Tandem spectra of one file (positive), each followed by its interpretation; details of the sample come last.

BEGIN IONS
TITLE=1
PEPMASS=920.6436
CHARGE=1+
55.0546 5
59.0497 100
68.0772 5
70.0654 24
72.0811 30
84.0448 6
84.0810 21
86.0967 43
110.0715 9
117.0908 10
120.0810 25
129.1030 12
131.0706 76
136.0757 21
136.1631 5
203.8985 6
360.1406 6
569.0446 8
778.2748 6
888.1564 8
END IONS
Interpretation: A weak lead: LPE O-17:1, C22H46NO6P, [2M+NH4]+. This ion alone may not settle the call. (p = 0.58). Elutes at 6.7 min.
Annotated peaks: m/z 55.0546 C4H7+; m/z 59.0497 C3H7O+; m/z 70.0654 C4H8N+; m/z 72.0811 C4H10N+; m/z 84.0448 C4H6NO+; m/z 84.0810 C5H10N+; m/z 86.0967 C5H12N+; m/z 110.0715 C5H8N3+; m/z 117.0908 C6H13O2+; m/z 120.0810 C8H10N+; m/z 129.1030 C6H13N2O+; m/z 131.0706 C6H11O3+; m/z 136.0757 C8H10NO+

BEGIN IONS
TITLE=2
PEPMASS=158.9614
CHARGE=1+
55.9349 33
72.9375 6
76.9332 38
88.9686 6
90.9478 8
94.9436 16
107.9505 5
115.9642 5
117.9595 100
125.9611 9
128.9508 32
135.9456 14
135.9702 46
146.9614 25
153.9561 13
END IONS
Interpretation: Likely inorganic or metal-containing ion. (p = 0.80). Elutes at 6.7 min.

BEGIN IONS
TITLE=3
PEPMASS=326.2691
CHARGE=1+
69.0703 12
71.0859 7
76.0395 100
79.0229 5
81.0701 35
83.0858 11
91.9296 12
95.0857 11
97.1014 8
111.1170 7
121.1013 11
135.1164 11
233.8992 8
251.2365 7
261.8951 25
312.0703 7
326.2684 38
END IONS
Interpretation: Probably FA 17:1 amide of glycine, C19H35NO3, as [M+H]+. (p = 0.72). Elutes at 6.7 min.
Annotated peaks: m/z 69.0703 C5H9+; m/z 71.0859 C5H11+; m/z 76.0395 C2H6NO2+; m/z 81.0701 C6H9+; m/z 83.0858 C6H11+; m/z 95.0857 C7H11+; m/z 97.1014 C7H13+; m/z 111.1170 C8H15+; m/z 121.1013 C9H13+; m/z 135.1164 C10H15+ loss of C9H21NO3; m/z 251.2365 C17H31O+ loss of C2H5NO2; m/z 326.2684 C19H36NO3+ (precursor)

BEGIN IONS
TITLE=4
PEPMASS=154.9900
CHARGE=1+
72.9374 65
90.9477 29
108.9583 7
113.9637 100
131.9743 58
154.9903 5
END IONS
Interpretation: Likely inorganic or metal-containing ion. (p = 0.80). Elutes at 6.7 min.

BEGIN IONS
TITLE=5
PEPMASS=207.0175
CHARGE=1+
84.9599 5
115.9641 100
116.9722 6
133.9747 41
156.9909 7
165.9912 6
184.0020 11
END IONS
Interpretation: Likely inorganic or metal-containing ion. (p = 0.80). Elutes at 6.7 min.

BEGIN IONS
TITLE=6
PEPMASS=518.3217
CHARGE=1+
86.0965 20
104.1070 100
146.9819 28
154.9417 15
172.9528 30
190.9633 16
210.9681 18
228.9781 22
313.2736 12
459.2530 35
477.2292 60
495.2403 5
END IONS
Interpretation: A weak lead: LPC 16:0, C24H50NO7P, [M+Na]+. Elutes at 6.8 min.

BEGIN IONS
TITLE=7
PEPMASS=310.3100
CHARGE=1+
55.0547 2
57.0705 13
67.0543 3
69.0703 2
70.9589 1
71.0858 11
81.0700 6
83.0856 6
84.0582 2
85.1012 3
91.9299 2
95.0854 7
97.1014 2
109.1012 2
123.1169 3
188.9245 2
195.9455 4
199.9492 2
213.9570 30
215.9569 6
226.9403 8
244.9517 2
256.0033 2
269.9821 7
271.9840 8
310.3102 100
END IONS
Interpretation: Best ion formula, uncertain: C20H40NO+. A better scan would help confirm this. Elutes at 6.8 min.

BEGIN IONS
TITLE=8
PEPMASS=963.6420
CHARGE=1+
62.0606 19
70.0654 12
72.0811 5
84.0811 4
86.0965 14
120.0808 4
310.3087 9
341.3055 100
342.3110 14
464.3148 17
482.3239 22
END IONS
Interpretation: Best ion formula, uncertain: C46H97N2O14P2+. Class: Glycerophospholipids. (p = 0.89). Elutes at 6.8 min.
Annotated peaks: m/z 62.0606 C2H8NO+; m/z 70.0654 C4H8N+; m/z 72.0811 C4H10N+; m/z 84.0811 C5H10N+; m/z 86.0965 C5H12N+; m/z 120.0808 C8H10N+; m/z 341.3055 C21H41O3+; m/z 482.3239 C23H49NO7P+

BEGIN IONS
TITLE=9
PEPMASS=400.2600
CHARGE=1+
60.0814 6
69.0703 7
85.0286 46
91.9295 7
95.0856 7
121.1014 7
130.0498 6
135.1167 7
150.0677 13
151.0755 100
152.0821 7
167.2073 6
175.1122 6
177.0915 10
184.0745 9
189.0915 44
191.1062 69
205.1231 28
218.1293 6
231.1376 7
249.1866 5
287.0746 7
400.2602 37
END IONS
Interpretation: Tentative formulas, best first: C21H39NO4P+ (score 0.35, explains 83%); C23H34N3O3+ (score 0.15, explains 86%). Fragments with one fitting formula: 152.0821 C7H10N3O+, 135.1167 C10H15+, 130.0498 C5H8NO3+, 121.1014 C9H13+, 95.0856 C7H11+, 85.0286 C4H5O2+, 69.0703 C5H9+, 60.0814 C3H10N+. Often a marker: 85.0286 (the acylcarnitine marker); isomers are possible. Elutes at 6.8 min.

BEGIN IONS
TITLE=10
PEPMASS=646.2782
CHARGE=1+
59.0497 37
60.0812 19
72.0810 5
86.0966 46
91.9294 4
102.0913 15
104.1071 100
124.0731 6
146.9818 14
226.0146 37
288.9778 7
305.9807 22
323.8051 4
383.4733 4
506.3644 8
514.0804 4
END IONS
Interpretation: Fragments with one fitting formula: 104.1071 C5H14NO+, 102.0913 C5H12NO+, 86.0966 C5H12N+, 60.0812 C3H10N+, 59.0497 C3H7O+. Often a marker: 104.1071 (choline), 86.0966 (leucine or isoleucine immonium); isomers are possible. Elutes at 6.8 min.

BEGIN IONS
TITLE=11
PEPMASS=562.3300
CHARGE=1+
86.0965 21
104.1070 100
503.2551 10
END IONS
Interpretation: A weak lead: LPC 18:0, C26H54NO7P, [M+K]+. (p = 0.56). Elutes at 6.8 min.
Annotated peaks: m/z 86.0965 C5H12N+; m/z 104.1070 C5H14NO+; m/z 503.2551 C23H45KO7P+ loss of C3H9N

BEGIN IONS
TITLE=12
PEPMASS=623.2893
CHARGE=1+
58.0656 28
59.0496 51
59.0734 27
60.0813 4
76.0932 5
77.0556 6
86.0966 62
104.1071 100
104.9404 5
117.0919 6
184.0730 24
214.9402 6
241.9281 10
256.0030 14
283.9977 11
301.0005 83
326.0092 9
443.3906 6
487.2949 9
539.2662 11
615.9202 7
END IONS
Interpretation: Fragments with one fitting formula: 104.1071 C5H14NO+, 86.0966 C5H12N+, 59.0496 C3H7O+, 58.0656 C3H8N+. Often a marker: 104.1071 (choline); isomers are possible. Elutes at 6.8 min.

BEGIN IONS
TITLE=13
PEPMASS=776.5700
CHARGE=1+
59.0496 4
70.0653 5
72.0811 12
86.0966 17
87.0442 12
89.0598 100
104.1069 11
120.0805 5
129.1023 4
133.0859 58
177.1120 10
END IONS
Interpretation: Best ion formula, uncertain: C38H82NO14+. (p = 0.59). Elutes at 6.9 min.
Annotated peaks: m/z 59.0496 C3H7O+; m/z 87.0442 C4H7O2+; m/z 89.0598 C4H9O2+; m/z 133.0859 C6H13O3+; m/z 177.1120 C8H17O4+
Candidates for C38H78O14 [M+NH4]+, with the chance of each: 0.46 CCCCCCCCCCCCOCCOCCOCCOCCOCCOCCOCCOCCOCCOCCOCCOCCOCCO; 0.54 none of these

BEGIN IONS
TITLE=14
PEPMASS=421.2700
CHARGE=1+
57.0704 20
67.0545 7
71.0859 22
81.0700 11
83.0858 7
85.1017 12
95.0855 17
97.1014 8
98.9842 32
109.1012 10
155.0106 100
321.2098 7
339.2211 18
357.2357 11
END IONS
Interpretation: Best ion formula, uncertain: C21H42O6P+. (p = 0.74). Elutes at 6.9 min.
Annotated peaks: m/z 57.0704 C4H9+; m/z 67.0545 C5H7+; m/z 71.0859 C5H11+; m/z 81.0700 C6H9+; m/z 83.0858 C6H11+; m/z 85.1017 C6H13+; m/z 95.0855 C7H11+; m/z 97.1014 C7H13+; m/z 98.9842 H4O4P+; m/z 109.1012 C8H13+; m/z 155.0106 C3H8O5P+
Candidates for C21H41O6P [M+H]+, with the chance of each: 0.41 CPA(18:0/0:0), CCCCCCCCCCCCCCCCCC(=O)OCC1COP(=O)(O)O1; 0.59 none of these

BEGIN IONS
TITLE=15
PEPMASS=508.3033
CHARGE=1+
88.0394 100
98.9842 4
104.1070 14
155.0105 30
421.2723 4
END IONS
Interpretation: Best ion formula, uncertain: C24H47NO8P+. (p = 0.81). Elutes at 6.9 min.
Annotated peaks: m/z 88.0394 C3H6NO2+; m/z 98.9842 H4O4P+; m/z 104.1070 C5H14NO+; m/z 155.0105 C3H8O5P+; m/z 421.2723 C21H42O6P+ loss of C3H5NO2

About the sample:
Source: Mus musculus
Acquired on: Q Exactive
Extract: methanol-water (1:1)
Material: caecum
Method: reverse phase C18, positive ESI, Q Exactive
Project: ABX 3D Mouse Plates 1-16
Accession: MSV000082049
